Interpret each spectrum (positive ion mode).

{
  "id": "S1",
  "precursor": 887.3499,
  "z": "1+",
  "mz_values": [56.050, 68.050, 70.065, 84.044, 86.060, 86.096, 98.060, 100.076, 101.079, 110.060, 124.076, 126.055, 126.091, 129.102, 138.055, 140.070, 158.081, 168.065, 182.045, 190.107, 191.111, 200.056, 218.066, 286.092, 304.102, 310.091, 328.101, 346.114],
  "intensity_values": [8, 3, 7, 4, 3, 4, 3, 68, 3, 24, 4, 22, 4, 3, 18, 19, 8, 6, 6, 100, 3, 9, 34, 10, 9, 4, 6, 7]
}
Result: Fragments with one fitting formula: 70.065 C4H8N+, 56.050 C3H6N+. tR 105 s.

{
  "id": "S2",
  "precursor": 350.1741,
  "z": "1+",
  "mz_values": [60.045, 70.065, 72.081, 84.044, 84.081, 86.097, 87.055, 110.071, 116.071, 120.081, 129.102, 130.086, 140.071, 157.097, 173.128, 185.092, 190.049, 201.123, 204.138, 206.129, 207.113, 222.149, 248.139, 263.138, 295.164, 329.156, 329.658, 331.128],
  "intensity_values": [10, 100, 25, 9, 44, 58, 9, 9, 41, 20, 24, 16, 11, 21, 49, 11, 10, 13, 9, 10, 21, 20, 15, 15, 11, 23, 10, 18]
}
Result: Fragments with one fitting formula: 120.081 C8H10N+, 116.071 C5H10NO2+, 87.055 C3H7N2O+, 86.097 C5H12N+, 84.081 C5H10N+, 84.044 C4H6NO+, 72.081 C4H10N+, 70.065 C4H8N+, 60.045 C2H6NO+. Often a marker: 120.081 (phenylalanine immonium), 86.097 (leucine or isoleucine immonium), 84.081 (lysine or pipecolate immonium); isomers are possible. Candidate ion formulas, none certain: C14H28N3O5S+ (score 0.09, explains 88%). tR 109 s.

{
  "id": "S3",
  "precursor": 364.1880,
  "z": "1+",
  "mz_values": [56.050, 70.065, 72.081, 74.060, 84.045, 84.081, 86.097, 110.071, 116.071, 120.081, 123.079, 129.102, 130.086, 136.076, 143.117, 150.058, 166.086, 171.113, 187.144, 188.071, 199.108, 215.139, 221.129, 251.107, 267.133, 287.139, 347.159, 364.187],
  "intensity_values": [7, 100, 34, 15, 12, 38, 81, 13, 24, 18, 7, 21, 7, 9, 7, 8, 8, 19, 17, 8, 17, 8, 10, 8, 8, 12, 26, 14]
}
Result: Best ion formula, uncertain: C18H26N3O5+. (p = 0.64). tR 109 s.
Assigned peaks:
- 56.050: C3H6N+
- 70.065: C4H8N+
- 72.081: C4H10N+
- 74.060: C3H8NO+
- 84.045: C4H6NO+
- 84.081: C5H10N+
- 86.097: C5H12N+
- 110.071: C5H8N3+
- 116.071: C5H10NO2+
- 120.081: C8H10N+
- 129.102: C6H13N2O+
- 130.086: C6H12NO2+
- 136.076: C8H10NO+
- 143.117: C7H15N2O+
- 166.086: C9H12NO2+
- 171.113: C8H15N2O2+
- 187.144: C9H19N2O2+
- 188.071: C11H10NO2+
- 199.108: C9H15N2O3+
- 215.139: C10H19N2O3+
- 221.129: C12H17N2O2+
- 251.107: C17H15O2+
- 267.133: C13H19N2O4+
- 287.139: C16H19N2O3+
- 347.159: C18H23N2O5+
- 364.187: C18H26N3O5+ precursor

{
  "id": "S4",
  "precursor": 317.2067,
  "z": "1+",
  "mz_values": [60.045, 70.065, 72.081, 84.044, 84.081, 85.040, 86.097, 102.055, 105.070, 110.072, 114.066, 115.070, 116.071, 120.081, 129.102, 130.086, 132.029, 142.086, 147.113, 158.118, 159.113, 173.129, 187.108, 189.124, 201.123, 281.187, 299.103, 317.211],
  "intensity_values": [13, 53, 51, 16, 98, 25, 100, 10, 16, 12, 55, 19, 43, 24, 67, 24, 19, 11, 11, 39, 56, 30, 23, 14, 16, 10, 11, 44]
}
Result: Best ion formula, uncertain: C15H29N2O5+. This ion alone may not settle the call. (p = 0.89). tR 109 s.
Assigned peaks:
- 60.045: C2H6NO+
- 70.065: C4H8N+
- 72.081: C4H10N+
- 84.044: C4H6NO+
- 84.081: C5H10N+
- 85.040: C3H5N2O+
- 86.097: C5H12N+
- 102.055: C4H8NO2+
- 105.070: C8H9+
- 116.071: C5H10NO2+
- 120.081: C8H10N+
- 129.102: C6H13N2O+
- 130.086: C6H12NO2+
- 132.029: C4H6NO4+
- 142.086: C7H12NO2+
- 147.113: C6H15N2O2+
- 158.118: C8H16NO2+
- 159.113: C7H15N2O2+
- 173.129: C8H17N2O2+
- 187.108: C8H15N2O3+
- 189.124: C8H17N2O3+
- 201.123: C9H17N2O3+
- 281.187: C15H25N2O3+
- 317.211: C15H29N2O5+ precursor

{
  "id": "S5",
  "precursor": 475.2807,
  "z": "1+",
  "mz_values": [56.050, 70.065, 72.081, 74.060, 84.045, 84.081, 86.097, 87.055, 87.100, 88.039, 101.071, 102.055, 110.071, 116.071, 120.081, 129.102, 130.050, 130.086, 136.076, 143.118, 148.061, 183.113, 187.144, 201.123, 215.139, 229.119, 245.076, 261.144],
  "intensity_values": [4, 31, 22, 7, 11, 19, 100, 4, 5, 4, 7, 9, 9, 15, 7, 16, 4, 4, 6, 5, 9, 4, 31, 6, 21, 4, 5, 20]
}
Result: Best ion formula, uncertain: C21H39N4O8+. (p = 0.90). tR 111 s.
Assigned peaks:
- 56.050: C3H6N+
- 70.065: C4H8N+
- 72.081: C4H10N+
- 74.060: C3H8NO+
- 84.045: C4H6NO+
- 84.081: C5H10N+
- 86.097: C5H12N+
- 88.039: C3H6NO2+
- 101.071: C4H9N2O+
- 102.055: C4H8NO2+
- 110.071: C5H8N3+
- 116.071: C5H10NO2+
- 120.081: C8H10N+
- 129.102: C6H13N2O+
- 136.076: C8H10NO+
- 143.118: C7H15N2O+
- 148.061: C5H10NO4+
- 183.113: C9H15N2O2+
- 187.144: C9H19N2O2+
- 201.123: C9H17N2O3+
- 215.139: C10H19N2O3+
- 229.119: C10H17N2O4+
- 245.076: C9H13N2O6+
- 261.144: C11H21N2O5+

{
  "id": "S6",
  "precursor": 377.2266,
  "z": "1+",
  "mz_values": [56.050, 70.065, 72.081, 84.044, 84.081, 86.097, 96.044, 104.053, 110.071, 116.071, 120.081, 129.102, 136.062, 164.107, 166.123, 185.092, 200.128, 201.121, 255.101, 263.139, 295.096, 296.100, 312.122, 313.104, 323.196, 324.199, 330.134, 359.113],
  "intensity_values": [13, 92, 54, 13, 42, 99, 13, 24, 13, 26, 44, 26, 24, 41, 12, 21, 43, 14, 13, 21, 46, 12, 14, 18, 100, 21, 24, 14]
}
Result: Ion C17H33N2O7+, likely [M+H]+ of C17H32N2O7; structure open. A better scan would help confirm this. (p = 0.82). tR 116 s.
Assigned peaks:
- 56.050: C3H6N+
- 70.065: C4H8N+
- 72.081: C4H10N+
- 84.044: C4H6NO+
- 84.081: C5H10N+
- 86.097: C5H12N+
- 96.044: C5H6NO+
- 116.071: C5H10NO2+
- 120.081: C8H10N+
- 129.102: C6H13N2O+
- 164.107: C10H14NO+
- 166.123: C10H16NO+
- 185.092: C8H13N2O3+
- 200.128: C10H18NO3+
- 263.139: C14H19N2O3+
- 323.196: C17H27N2O4+

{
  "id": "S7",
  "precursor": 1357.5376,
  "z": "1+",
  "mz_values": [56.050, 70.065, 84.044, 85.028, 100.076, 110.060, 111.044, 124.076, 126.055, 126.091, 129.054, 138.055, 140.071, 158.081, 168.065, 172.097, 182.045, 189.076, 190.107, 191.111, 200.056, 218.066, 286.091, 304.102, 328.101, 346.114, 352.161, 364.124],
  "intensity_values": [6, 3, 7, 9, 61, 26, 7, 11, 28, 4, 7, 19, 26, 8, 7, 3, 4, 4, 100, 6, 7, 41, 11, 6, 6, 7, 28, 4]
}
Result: Fragments with one fitting formula: 85.028 C4H5O2+, 84.044 C4H6NO+, 56.050 C3H6N+. tR 117 s.

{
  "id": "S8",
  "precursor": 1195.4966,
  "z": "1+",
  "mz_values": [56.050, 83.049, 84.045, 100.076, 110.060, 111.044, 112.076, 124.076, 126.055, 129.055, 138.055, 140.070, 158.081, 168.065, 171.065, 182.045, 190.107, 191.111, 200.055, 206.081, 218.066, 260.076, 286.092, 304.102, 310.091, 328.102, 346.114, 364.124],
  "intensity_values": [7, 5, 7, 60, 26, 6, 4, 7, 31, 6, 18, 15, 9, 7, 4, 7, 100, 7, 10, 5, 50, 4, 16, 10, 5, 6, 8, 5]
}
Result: Fragments with one fitting formula: 84.045 C4H6NO+, 56.050 C3H6N+. tR 118 s.

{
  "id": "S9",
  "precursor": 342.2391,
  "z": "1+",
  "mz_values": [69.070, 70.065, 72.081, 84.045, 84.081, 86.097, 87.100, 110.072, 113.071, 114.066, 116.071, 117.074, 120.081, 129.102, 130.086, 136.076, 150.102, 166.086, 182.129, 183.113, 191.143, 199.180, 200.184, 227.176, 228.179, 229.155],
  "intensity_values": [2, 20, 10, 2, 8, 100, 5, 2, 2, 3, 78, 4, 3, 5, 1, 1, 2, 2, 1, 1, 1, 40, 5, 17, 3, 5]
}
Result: [M+H]+ of C17H31N3O4; a weak lead is Ile-Ile-Pro, CCC(C)C(N)C(=O)NC(C(=O)N1CCCC1C(=O)O)C(C)CC or something close to it. (p = 0.52). tR 119 s.
Assigned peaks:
- 70.065: C4H8N+
- 72.081: C4H10N+
- 84.081: C5H10N+
- 86.097: C5H12N+
- 116.071: C5H10NO2+
- 129.102: C6H13N2O+
- 199.180: C11H23N2O+
- 227.176: C12H23N2O2+
- 229.155: C11H21N2O3+
Candidates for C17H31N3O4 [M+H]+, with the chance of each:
- 25% Ile-Ile-Pro, CCC(C)C(N)C(=O)NC(C(=O)N1CCCC1C(=O)O)C(C)CC
- 8% Ile-Leu-Pro, CCC(C)C(N)C(=O)NC(CC(C)C)C(=O)N1CCCC1C(=O)O
- 5% Leu-Ile-Pro, CCC(C)C(NC(=O)C(N)CC(C)C)C(=O)N1CCCC1C(=O)O
- 5% Leu-Leu-Pro, CC(C)CC(N)C(=O)NC(CC(C)C)C(=O)N1CCCC1C(=O)O
- 57% other

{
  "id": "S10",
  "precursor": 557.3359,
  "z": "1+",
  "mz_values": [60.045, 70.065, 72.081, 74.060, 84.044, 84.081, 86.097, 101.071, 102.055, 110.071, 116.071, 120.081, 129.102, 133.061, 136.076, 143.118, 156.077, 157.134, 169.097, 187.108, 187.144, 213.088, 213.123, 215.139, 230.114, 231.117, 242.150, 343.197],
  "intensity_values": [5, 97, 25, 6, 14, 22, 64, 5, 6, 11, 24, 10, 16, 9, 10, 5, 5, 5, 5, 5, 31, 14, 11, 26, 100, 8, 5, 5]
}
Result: Best ion formula, uncertain: C30H45N4O6+. A better scan would help confirm this. (p = 0.72). tR 124 s.
Assigned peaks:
- 60.045: C2H6NO+
- 70.065: C4H8N+
- 72.081: C4H10N+
- 74.060: C3H8NO+
- 84.044: C4H6NO+
- 84.081: C5H10N+
- 86.097: C5H12N+
- 101.071: C4H9N2O+
- 102.055: C4H8NO2+
- 110.071: C5H8N3+
- 116.071: C5H10NO2+
- 120.081: C8H10N+
- 129.102: C6H13N2O+
- 133.061: C4H9N2O3+
- 136.076: C8H10NO+
- 143.118: C7H15N2O+
- 156.077: C6H10N3O2+
- 157.134: C8H17N2O+
- 169.097: C8H13N2O2+
- 187.108: C8H15N2O3+
- 187.144: C9H19N2O2+
- 213.088: C9H13N2O4+
- 213.123: C10H17N2O3+
- 215.139: C10H19N2O3+
- 230.114: C9H16N3O4+
- 242.150: C11H20N3O3+
- 343.197: C15H27N4O5+

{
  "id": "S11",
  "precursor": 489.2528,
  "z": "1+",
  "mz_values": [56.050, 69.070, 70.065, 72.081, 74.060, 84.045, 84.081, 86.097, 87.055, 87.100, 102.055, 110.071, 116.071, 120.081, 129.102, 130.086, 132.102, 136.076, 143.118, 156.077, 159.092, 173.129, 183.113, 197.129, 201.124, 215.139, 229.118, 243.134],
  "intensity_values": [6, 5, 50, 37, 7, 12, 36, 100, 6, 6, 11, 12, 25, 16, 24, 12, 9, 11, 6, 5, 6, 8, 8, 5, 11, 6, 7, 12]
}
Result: Best ion formula, uncertain: C21H37N4O9+. Class: Polypeptides. A better scan would help confirm this. (p = 0.86). tR 124 s.
Assigned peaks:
- 56.050: C3H6N+
- 69.070: C5H9+
- 70.065: C4H8N+
- 72.081: C4H10N+
- 74.060: C3H8NO+
- 84.045: C4H6NO+
- 84.081: C5H10N+
- 86.097: C5H12N+
- 87.055: C3H7N2O+
- 102.055: C4H8NO2+
- 110.071: C5H8N3+
- 116.071: C5H10NO2+
- 120.081: C8H10N+
- 129.102: C6H13N2O+
- 130.086: C6H12NO2+
- 132.102: C6H14NO2+
- 136.076: C8H10NO+
- 143.118: C7H15N2O+
- 156.077: C6H10N3O2+
- 159.092: C10H11N2+
- 173.129: C8H17N2O2+
- 183.113: C9H15N2O2+
- 197.129: C10H17N2O2+
- 201.124: C9H17N2O3+
- 215.139: C10H19N2O3+
- 229.118: C10H17N2O4+
- 243.134: C11H19N2O4+

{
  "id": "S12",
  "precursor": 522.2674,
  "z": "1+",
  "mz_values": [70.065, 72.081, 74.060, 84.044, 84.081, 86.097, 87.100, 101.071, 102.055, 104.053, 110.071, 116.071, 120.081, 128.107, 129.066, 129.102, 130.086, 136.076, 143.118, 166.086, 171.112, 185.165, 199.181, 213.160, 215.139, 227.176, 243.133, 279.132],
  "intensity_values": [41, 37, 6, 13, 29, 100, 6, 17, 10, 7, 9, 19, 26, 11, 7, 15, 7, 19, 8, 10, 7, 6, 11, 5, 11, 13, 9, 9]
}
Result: Fragments with one fitting formula: 129.066 C5H9N2O2+, 120.081 C8H10N+, 116.071 C5H10NO2+, 102.055 C4H8NO2+, 101.071 C4H9N2O+, 86.097 C5H12N+, 84.081 C5H10N+, 84.044 C4H6NO+, 74.060 C3H8NO+, 72.081 C4H10N+, 70.065 C4H8N+. Often a marker: 120.081 (phenylalanine immonium), 86.097 (leucine or isoleucine immonium), 84.081 (lysine or pipecolate immonium); isomers are possible. tR 127 s.

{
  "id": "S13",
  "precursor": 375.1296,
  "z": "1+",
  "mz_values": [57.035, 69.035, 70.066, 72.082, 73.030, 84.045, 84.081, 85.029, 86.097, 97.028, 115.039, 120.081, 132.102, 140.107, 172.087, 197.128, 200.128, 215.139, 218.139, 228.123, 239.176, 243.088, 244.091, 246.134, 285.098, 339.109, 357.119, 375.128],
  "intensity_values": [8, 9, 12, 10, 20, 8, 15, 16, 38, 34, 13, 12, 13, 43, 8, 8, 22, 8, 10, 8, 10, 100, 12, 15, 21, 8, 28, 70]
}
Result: Best ion formula, uncertain: C17H19N4O6+. (p = 0.56). tR 128 s.
Assigned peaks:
- 69.035: C4H5O+
- 70.066: C4H8N+
- 72.082: C4H10N+
- 73.030: C3H5O2+
- 84.045: C4H6NO+
- 84.081: C5H10N+
- 85.029: C4H5O2+
- 86.097: C5H12N+
- 97.028: C5H5O2+
- 115.039: C5H7O3+
- 120.081: C8H10N+
- 140.107: C8H14NO+
- 172.087: C10H10N3+
- 243.088: C12H11N4O2+
- 285.098: C14H13N4O3+
- 339.109: C17H15N4O4+
- 357.119: C17H17N4O5+
- 375.128: C17H19N4O6+ precursor
Candidates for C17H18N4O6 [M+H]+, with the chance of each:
- 26% Vitamin B2 aldehyde, Cc1cc2nc3c(=O)[nH]c(=O)nc-3n(CC(O)C(O)C(O)C=O)c2cc1C
- 4% Cc1cc2nc3c(=O)[nH]c(=O)nc-3n(CC3OC(O)C(O)C3O)c2cc1C
- 70% other

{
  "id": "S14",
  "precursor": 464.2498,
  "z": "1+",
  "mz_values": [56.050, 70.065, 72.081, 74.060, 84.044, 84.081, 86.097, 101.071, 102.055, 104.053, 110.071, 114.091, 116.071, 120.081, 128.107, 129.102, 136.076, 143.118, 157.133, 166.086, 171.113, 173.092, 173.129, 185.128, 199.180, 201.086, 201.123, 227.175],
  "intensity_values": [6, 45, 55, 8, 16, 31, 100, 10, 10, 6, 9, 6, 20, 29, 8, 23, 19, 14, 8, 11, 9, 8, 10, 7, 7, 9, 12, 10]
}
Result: Ion C22H34N5O6+, likely [M+H]+ of C22H33N5O6; structure open. A better scan would help confirm this. (p = 0.92). tR 128 s.
Assigned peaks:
- 56.050: C3H6N+
- 70.065: C4H8N+
- 72.081: C4H10N+
- 74.060: C3H8NO+
- 84.044: C4H6NO+
- 84.081: C5H10N+
- 86.097: C5H12N+
- 101.071: C4H9N2O+
- 102.055: C4H8NO2+
- 110.071: C5H8N3+
- 114.091: C6H12NO+
- 116.071: C5H10NO2+
- 120.081: C8H10N+
- 128.107: C7H14NO+
- 129.102: C6H13N2O+
- 136.076: C8H10NO+
- 143.118: C7H15N2O+
- 157.133: C8H17N2O+
- 166.086: C9H12NO2+
- 171.113: C8H15N2O2+
- 173.092: C7H13N2O3+
- 173.129: C8H17N2O2+
- 185.128: C9H17N2O2+
- 199.180: C11H23N2O+
- 201.123: C9H17N2O3+
- 227.175: C12H23N2O2+
Candidates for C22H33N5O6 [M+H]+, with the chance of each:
- 12% CC(C)CC(N)C(=O)NC(CCC(N)=O)C(=O)NCC(=O)NC(Cc1ccccc1)C(=O)O (in silico)
- 3% CCC(C)C(N)C(=O)NC(CCC(N)=O)C(=O)NCC(=O)NC(Cc1ccccc1)C(=O)O (in silico)
- 85% other

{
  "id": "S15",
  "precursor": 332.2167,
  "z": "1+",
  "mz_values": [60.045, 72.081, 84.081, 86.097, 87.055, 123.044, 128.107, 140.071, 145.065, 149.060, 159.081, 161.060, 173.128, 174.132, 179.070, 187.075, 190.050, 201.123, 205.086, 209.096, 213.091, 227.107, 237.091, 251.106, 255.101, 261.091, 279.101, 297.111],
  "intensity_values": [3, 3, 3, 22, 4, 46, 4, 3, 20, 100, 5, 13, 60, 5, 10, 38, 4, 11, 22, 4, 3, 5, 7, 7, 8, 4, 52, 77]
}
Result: [M+H]+ of C15H29N3O5; a weak lead is Ser-Ile-Ile, CCC(C)C(NC(=O)C(NC(=O)C(N)CO)C(C)CC)C(=O)O or something close to it. Class: Carboxylic acids and derivatives. (p = 0.51). tR 130 s.
Assigned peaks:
- 86.097: C5H12N+
- 87.055: C3H7N2O+
- 123.044: C7H7O2+
- 128.107: C7H14NO+
- 145.065: C10H9O+
- 149.060: C9H9O2+
- 159.081: C11H11O+
- 161.060: C10H9O2+
- 173.128: C8H17N2O2+
- 179.070: C10H11O3+
- 201.123: C9H17N2O3+
Candidates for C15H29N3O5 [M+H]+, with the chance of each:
- 8% Ser-Ile-Ile, CCC(C)C(NC(=O)C(NC(=O)C(N)CO)C(C)CC)C(=O)O
- 4% Ser-Leu-Leu, CC(C)CC(NC(=O)C(CC(C)C)NC(=O)C(N)CO)C(=O)O
- 3% Ser-Ile-Leu, CCC(C)C(NC(=O)C(N)CO)C(=O)NC(CC(C)C)C(=O)O
- 85% other

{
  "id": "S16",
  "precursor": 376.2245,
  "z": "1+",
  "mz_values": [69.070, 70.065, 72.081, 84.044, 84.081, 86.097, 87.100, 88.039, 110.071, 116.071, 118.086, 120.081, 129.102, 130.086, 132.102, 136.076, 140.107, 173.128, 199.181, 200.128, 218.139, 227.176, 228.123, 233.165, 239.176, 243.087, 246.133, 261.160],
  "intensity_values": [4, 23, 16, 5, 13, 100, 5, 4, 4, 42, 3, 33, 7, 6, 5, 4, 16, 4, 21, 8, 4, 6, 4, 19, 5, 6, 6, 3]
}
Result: [M+H]+ of C20H29N3O4; a weak lead is Leu-Phe-Pro, CC(C)CC(N)C(=O)NC(Cc1ccccc1)C(=O)N1CCCC1C(=O)O or something close to it. A better scan would help confirm this. (p = 0.50). tR 132 s.
Assigned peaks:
- 70.065: C4H8N+
- 72.081: C4H10N+
- 84.044: C4H6NO+
- 84.081: C5H10N+
- 86.097: C5H12N+
- 88.039: C3H6NO2+
- 116.071: C5H10NO2+
- 120.081: C8H10N+
- 129.102: C6H13N2O+
- 130.086: C6H12NO2+
- 132.102: C6H14NO2+
- 140.107: C8H14NO+
- 199.181: C11H23N2O+
- 200.128: C10H18NO3+
- 218.139: C10H20NO4+
- 227.176: C12H23N2O2+
- 228.123: C11H18NO4+
- 233.165: C14H21N2O+
- 239.176: C13H23N2O2+
Candidates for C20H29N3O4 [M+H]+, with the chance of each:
- 15% Ile-Phe-Pro, CCC(C)C(N)C(=O)NC(Cc1ccccc1)C(=O)N1CCCC1C(=O)O
- 8% Leu-Phe-Pro, CC(C)CC(N)C(=O)NC(Cc1ccccc1)C(=O)N1CCCC1C(=O)O
- 4% Phe-Ile-Pro, CCC(C)C(NC(=O)C(N)Cc1ccccc1)C(=O)N1CCCC1C(=O)O
- 73% other

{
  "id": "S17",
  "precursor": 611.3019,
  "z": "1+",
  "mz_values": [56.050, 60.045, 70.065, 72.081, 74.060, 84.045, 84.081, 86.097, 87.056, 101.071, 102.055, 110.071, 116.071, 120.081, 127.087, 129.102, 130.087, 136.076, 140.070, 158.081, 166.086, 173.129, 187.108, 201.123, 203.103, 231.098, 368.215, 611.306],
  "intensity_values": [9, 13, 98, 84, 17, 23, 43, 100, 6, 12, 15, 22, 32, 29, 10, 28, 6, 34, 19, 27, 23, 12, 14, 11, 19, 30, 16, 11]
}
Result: Fragments with one fitting formula: 120.081 C8H10N+, 116.071 C5H10NO2+, 102.055 C4H8NO2+, 101.071 C4H9N2O+, 87.056 C3H7N2O+, 86.097 C5H12N+, 84.081 C5H10N+, 84.045 C4H6NO+, 74.060 C3H8NO+, 72.081 C4H10N+, 70.065 C4H8N+, 60.045 C2H6NO+, 56.050 C3H6N+. Often a marker: 120.081 (phenylalanine immonium), 86.097 (leucine or isoleucine immonium), 84.081 (lysine or pipecolate immonium); isomers are possible. tR 135 s.

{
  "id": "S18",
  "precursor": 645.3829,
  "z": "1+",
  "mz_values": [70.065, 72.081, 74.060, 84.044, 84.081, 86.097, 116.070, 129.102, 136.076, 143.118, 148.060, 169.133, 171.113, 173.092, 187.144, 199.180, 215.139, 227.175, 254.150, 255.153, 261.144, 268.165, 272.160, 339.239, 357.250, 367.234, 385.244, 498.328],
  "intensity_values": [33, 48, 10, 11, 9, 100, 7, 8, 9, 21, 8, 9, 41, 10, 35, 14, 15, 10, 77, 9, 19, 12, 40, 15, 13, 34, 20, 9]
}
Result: Ion C29H53N6O10+, likely [M+H]+ of C29H52N6O10; structure open. (p = 0.76). tR 136 s.
Assigned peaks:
- 70.065: C4H8N+
- 72.081: C4H10N+
- 74.060: C3H8NO+
- 84.044: C4H6NO+
- 84.081: C5H10N+
- 86.097: C5H12N+
- 116.070: C5H10NO2+
- 129.102: C6H13N2O+
- 136.076: C8H10NO+
- 143.118: C7H15N2O+
- 148.060: C5H10NO4+
- 169.133: C9H17N2O+
- 171.113: C8H15N2O2+
- 173.092: C7H13N2O3+
- 187.144: C9H19N2O2+
- 199.180: C11H23N2O+
- 215.139: C10H19N2O3+
- 227.175: C12H23N2O2+
- 254.150: C12H20N3O3+
- 268.165: C13H22N3O3+
- 272.160: C12H22N3O4+
- 357.250: C17H33N4O4+

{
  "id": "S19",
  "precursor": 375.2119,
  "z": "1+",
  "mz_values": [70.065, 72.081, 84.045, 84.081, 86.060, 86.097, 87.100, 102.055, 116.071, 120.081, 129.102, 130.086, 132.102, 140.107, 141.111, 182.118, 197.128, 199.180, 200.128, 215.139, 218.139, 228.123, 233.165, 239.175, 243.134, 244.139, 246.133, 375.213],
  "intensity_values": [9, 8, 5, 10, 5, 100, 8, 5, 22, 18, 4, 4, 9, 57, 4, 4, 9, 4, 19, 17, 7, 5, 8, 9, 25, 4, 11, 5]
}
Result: Candidate ion formulas, none certain: C17H31N2O7+ (score 0.75, explains 96%). The first would be C17H30N2O7 as [M+H]+. If C17H31N2O7+: assigned ions: 246.133 C11H20NO5+, 243.134 C11H19N2O4+, 239.175 C13H23N2O2+, 233.165 C14H21N2O+, 228.123 C11H18NO4+, 218.139 C10H20NO4+, 215.139 C10H19N2O3+, 200.128 C10H18NO3+, 199.180 C11H23N2O+, 197.128 C10H17N2O2+, 140.107 C8H14NO+, 132.102 C6H14NO2+, 129.102 C6H13N2O+, 120.081 C8H10N+, 116.071 C5H10NO2+, 102.055 C4H8NO2+, 86.097 C5H12N+, 86.060 C4H8NO+, 84.081 C5H10N+, 84.045 C4H6NO+, 72.081 C4H10N+, 70.065 C4H8N+. tR 138 s.

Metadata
Organism or sample type: Mus musculus
Mass spectrometer: Q Exactive
Study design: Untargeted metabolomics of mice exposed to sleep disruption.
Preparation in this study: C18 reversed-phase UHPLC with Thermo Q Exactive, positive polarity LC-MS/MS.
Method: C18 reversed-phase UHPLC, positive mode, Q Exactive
Strain: C57BL/6N
Treatment: sleep disruption (group not specified)
Title: ONR MouseStudy
Accession: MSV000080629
